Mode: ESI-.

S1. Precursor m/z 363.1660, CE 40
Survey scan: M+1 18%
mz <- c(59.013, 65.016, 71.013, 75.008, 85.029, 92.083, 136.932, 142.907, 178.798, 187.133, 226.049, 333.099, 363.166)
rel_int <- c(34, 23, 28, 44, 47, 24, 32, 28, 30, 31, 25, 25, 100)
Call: Ion formula probably C16H27O9-. Another ion of the same compound would help confirm this. RT 9.2 min.

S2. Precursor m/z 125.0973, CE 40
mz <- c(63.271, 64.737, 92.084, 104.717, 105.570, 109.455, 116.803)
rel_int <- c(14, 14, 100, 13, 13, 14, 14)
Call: Composition C8H13O-; not identified further. Possibly formed in the source. Some main peaks are unassigned, so the spectrum may be mixed. The spectrum may be mixed. RT 9.2 min.

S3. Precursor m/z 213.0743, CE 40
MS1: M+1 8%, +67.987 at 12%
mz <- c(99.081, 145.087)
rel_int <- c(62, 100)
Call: Likely formula C7H14O3 ([M-H+HCOONa]-, ion C8H14NaO5-). Another ion of the same compound would help confirm this. Estimated probability 0.85. RT 9.3 min.
Assigned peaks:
- 99.081 C6H11O-
- 145.087 C7H13O3- (CHNaO2 lost)

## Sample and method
Organism: Canis lupus familiaris
Mass spectrometer: Thermo Q Exactive Orbitrap
Sample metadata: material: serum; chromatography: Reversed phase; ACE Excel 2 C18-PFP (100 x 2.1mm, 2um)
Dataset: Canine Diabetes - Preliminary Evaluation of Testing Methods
